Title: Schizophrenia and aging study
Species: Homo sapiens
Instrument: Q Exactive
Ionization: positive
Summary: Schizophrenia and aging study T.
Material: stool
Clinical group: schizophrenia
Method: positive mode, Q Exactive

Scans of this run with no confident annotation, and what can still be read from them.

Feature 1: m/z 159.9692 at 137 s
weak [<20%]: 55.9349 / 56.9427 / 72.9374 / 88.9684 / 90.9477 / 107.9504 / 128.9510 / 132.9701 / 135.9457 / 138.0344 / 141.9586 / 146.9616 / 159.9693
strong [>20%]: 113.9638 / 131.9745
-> Likely inorganic or metal-containing ion.

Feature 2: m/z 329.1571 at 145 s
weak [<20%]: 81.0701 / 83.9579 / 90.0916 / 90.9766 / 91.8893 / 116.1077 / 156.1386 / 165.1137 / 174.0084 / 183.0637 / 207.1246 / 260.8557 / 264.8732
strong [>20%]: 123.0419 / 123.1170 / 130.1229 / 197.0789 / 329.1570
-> Best ion formula, uncertain: C14H26NaO7+. This ion alone may not settle the call.
Assigned peaks: 81.0701 = C6H9+; 123.0419 = C5H8NaO2+; 123.1170 = C9H15+; 183.0637 = C7H12NaO4+ (loss of C7H14O3); 197.0789 = C8H14NaO4+ (loss of C6H12O3); 329.1570 = precursor

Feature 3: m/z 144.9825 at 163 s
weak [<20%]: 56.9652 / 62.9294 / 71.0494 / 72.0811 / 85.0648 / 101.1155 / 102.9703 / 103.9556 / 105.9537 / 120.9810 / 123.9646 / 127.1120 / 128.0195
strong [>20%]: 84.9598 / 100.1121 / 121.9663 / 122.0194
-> Likely inorganic or metal-containing ion.

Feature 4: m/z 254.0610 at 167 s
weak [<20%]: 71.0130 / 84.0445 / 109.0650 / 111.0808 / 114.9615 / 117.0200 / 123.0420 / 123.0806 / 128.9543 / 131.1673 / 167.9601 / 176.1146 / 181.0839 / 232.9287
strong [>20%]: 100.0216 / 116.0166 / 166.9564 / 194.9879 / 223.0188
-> Losses from the precursor: CH5N to 223.0188, C3H9N to 194.9879. Low-mass fragments fit 71.0130 C3H3O2+. Tentative formulas, best first: C8H17NO4PS+ 0.15. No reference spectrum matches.

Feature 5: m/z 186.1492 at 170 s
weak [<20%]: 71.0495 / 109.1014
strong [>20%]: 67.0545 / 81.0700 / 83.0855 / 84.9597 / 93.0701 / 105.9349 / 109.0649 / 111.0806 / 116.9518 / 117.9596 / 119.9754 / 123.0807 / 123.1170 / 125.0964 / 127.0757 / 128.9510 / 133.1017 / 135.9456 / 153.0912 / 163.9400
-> Likely formula C10H16O2 ([M+NH4]+, ion C10H20NO2+).
Assigned peaks: 67.0545 = C5H7+ (loss of C5H13NO2); 71.0495 = C4H7O+ (loss of C6H13NO); 81.0700 = C6H9+ (loss of C4H11NO2); 83.0855 = C6H11+ (loss of C4H9NO2); 93.0701 = C7H9+ (loss of C3H11NO2); 109.0649 = C7H9O+ (loss of C3H11NO); 109.1014 = C8H13+ (loss of C2H7NO2); 111.0806 = C7H11O+ (loss of C3H9NO); 123.0807 = C8H11O+ (loss of C2H9NO); 123.1170 = C9H15+ (loss of CH5NO2); 125.0964 = C8H13O+ (loss of C2H7NO); 127.0757 = C7H11O2+ (loss of C3H9N); 133.1017 = C10H13+ (loss of 2 H2O + NH3)

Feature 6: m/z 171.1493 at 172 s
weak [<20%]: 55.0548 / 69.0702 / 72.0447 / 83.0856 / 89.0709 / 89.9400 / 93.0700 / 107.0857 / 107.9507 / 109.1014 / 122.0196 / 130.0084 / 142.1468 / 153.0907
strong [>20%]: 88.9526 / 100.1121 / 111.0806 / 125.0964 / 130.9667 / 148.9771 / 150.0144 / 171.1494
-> Likely formula C9H18N2O ([M+H]+, ion C9H19N2O+).
Assigned peaks: 55.0548 = C4H7+ (loss of C5H12N2O); 69.0702 = C5H9+ (loss of C4H10N2O); 72.0447 = C3H6NO+ (loss of C6H13N); 83.0856 = C6H11+ (loss of C3H8N2O); 89.0709 = C3H9N2O+ (loss of C6H10); 93.0700 = C7H9+ (loss of C2H10N2O); 100.1121 = C6H14N+ (loss of C3H5NO); 107.0857 = C8H11+ (loss of CH8N2O); 109.1014 = C8H13+ (loss of CH6N2O); 111.0806 = C7H11O+ (loss of C2H8N2); 125.0964 = C8H13O+ (loss of CH6N2); 171.1494 = precursor

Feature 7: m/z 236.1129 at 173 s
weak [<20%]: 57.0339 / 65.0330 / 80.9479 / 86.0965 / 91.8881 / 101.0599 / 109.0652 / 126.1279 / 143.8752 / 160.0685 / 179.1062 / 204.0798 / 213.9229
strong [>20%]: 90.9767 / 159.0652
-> [M+NH4]+ of C9H14O6, probably triacetin, CC(=O)OCC(COC(C)=O)OC(C)=O. This scan alone may not settle the call.
Assigned peaks: 57.0339 = C3H5O+ (loss of C6H13NO5); 159.0652 = C7H11O4+ (loss of C2H7NO2)
Ranked candidates for C9H14O6 [M+NH4]+: 0.84 triacetin, CC(=O)OCC(COC(C)=O)OC(C)=O; 0.16 something else

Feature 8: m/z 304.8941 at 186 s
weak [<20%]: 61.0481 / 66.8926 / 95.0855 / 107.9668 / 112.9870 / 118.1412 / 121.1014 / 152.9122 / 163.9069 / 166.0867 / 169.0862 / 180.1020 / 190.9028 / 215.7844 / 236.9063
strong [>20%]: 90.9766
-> Likely inorganic or metal-containing ion. This scan alone may not settle the call.

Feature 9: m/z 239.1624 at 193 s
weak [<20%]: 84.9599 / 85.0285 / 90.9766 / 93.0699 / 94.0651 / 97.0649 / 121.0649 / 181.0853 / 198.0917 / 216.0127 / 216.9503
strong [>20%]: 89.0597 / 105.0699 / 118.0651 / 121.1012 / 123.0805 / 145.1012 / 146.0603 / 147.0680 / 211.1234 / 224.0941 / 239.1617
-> Low-mass fragments fit 123.0805 C8H11O+, 121.1012 C9H13+, 121.0649 C8H9O+, 105.0699 C8H9+, 97.0649 C6H9O+, 93.0699 C7H9+, 89.0597 C4H9O2+, 85.0285 C4H5O2+. Possible markers: 89.0597 (polyethylene glycol unit). No formula scored well. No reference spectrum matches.

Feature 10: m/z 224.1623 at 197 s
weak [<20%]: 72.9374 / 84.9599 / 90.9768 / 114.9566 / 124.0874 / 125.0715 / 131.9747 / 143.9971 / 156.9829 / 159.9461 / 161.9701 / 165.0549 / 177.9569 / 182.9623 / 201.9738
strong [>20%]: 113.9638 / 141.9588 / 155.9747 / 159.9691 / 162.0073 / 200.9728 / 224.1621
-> Likely inorganic or metal-containing ion. This scan alone may not settle the call.

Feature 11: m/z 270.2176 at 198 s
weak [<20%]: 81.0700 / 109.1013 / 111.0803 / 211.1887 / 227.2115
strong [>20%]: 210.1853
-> Likely formula C14H27N3O2 ([M+H]+, ion C14H28N3O2+).
Assigned peaks: 210.1853 = C13H24NO+ (loss of CH4N2O); 227.2115 = C13H27N2O+ (loss of HNCO)

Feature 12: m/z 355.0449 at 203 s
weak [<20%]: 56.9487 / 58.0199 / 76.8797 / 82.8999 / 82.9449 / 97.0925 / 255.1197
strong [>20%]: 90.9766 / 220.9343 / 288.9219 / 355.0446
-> Likely inorganic or metal-containing ion.

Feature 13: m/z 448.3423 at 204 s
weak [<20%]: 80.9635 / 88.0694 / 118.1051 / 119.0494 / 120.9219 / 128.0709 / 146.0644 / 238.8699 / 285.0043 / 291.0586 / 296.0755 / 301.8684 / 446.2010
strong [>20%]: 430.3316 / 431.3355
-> The ion is C27H46NO4+. Likely class: Steroids and steroid derivatives. This scan alone may not settle the call.
Assigned peaks: 119.0494 = C8H7O+; 128.0709 = C6H10NO2+; 430.3316 = C27H44NO3+ (loss of H2O)

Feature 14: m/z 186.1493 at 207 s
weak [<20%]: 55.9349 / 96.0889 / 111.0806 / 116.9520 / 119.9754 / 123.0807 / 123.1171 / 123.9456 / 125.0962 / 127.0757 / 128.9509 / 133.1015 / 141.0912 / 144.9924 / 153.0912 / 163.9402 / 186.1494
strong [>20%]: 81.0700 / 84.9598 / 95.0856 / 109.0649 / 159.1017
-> Likely formula C10H16O2 ([M+NH4]+, ion C10H20NO2+).
Assigned peaks: 81.0700 = C6H9+ (loss of C4H11NO2); 95.0856 = C7H11+ (loss of C3H9NO2); 109.0649 = C7H9O+ (loss of C3H11NO); 111.0806 = C7H11O+ (loss of C3H9NO); 123.0807 = C8H11O+ (loss of C2H9NO); 123.1171 = C9H15+ (loss of CH5NO2); 125.0962 = C8H13O+ (loss of C2H7NO); 127.0757 = C7H11O2+ (loss of C3H9N); 133.1015 = C10H13+ (loss of 2 H2O + NH3); 141.0912 = C8H13O2+ (loss of C2H7N); 186.1494 = precursor
Ranked candidates: 0.08 Atagabalin, CC1CC(CN)(CC(=O)O)CC1C as [M+H]+; 0.04 3,6-dimethyl-octahydro-1-benzofuran-2-one, CC1CCC2C(C1)OC(=O)C2C as [M+NH4]+; 0.88 something else

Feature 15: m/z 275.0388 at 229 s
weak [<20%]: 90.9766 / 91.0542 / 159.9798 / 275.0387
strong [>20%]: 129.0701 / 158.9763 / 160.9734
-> Best ion formula, uncertain: C16H13Cl2+.
Assigned peaks: 91.0542 = C7H7+ (loss of C9H6Cl2); 129.0701 = C10H9+ (loss of C6H4Cl2); 158.9763 = C7H5Cl2+ (loss of C9H8); 275.0387 = precursor

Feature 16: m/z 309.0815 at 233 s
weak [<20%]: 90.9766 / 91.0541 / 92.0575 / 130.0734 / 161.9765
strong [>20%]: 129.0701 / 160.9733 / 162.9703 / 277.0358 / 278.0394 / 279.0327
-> Low-mass fragments fit 91.0541 C7H7+. No formula scored well. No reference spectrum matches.

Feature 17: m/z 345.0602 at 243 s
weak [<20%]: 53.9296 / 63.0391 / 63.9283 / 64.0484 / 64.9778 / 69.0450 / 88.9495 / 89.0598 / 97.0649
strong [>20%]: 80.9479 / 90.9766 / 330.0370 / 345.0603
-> The ion is C17H13O8+. This scan alone may not settle the call.

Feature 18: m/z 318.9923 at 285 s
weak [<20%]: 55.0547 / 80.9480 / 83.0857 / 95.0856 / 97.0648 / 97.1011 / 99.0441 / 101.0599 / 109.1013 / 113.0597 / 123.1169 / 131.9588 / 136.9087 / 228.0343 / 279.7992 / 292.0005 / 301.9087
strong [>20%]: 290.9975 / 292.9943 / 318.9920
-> Losses from the precursor: CO to 290.9975. Low-mass fragments fit 113.0597 C6H9O2+, 109.1013 C8H13+, 99.0441 C5H7O2+, 97.1011 C7H13+, 97.0648 C6H9O+. No formula scored well. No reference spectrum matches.

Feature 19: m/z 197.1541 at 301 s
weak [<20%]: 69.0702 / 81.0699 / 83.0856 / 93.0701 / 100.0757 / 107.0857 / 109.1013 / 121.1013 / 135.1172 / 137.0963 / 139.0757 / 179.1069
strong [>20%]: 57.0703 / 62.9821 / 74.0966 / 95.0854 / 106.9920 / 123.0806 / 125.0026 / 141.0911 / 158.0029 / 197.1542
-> Likely formula C12H20O2 ([M+H]+, ion C12H21O2+).

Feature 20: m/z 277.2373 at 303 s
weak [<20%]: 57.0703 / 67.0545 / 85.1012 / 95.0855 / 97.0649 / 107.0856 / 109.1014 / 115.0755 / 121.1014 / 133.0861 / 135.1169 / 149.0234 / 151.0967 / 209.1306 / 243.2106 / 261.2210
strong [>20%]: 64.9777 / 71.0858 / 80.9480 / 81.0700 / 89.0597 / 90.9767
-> The ion is C15H33O4+. Likely class: Organooxygen compounds. This scan alone may not settle the call.
Assigned peaks: 57.0703 = C4H9+; 67.0545 = C5H7+; 71.0858 = C5H11+; 81.0700 = C6H9+ (loss of C9H24O4); 85.1012 = C6H13+ (loss of C9H20O4); 95.0855 = C7H11+ (loss of C8H22O4); 97.0649 = C6H9O+ (loss of C9H24O3); 107.0856 = C8H11+ (loss of C7H22O4); 109.1014 = C8H13+ (loss of C7H20O4); 115.0755 = C6H11O2+ (loss of C9H22O2); 121.1014 = C9H13+ (loss of C6H20O4); 135.1169 = C10H15+ (loss of C5H18O4); 151.0967 = C6H15O4+ (loss of C9H18)

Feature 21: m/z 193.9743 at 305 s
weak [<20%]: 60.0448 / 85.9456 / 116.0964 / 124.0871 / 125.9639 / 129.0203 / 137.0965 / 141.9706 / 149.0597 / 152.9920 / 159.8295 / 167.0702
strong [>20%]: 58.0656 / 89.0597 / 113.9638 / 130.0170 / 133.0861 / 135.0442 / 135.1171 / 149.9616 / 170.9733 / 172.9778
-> No formula scored well. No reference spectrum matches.

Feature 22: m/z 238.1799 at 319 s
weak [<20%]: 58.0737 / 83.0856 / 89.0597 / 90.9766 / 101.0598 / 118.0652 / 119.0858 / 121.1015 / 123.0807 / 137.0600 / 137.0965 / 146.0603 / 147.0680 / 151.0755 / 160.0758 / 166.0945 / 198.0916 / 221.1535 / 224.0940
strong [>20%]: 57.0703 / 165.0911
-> Tentatively 2,6-Di-tert-butyl-1,4-benzoquinone, CC(C)(C)C1=CC(=O)C=C(C(C)(C)C)C1=O (C14H20O2, [M+NH4]+).
Assigned peaks: 57.0703 = C4H9+ (loss of C10H15NO2); 121.1015 = C9H13+ (loss of C5H11NO2); 123.0807 = C8H11O+ (loss of C6H13NO); 137.0600 = C8H9O2+ (loss of C6H15N); 137.0965 = C9H13O+ (loss of C5H11NO); 151.0755 = C9H11O2+ (loss of C5H13N); 165.0911 = C10H13O2+ (loss of C4H11N); 221.1535 = C14H21O2+ (loss of NH3)
Ranked candidates for C14H20O2 [M+NH4]+: 0.61 2,6-Di-tert-butyl-1,4-benzoquinone, CC(C)(C)C1=CC(=O)C=C(C(C)(C)C)C1=O; 0.12 CC(C)(C)C1=CC(=O)C(C(C)(C)C)=CC1=O; 0.27 something else
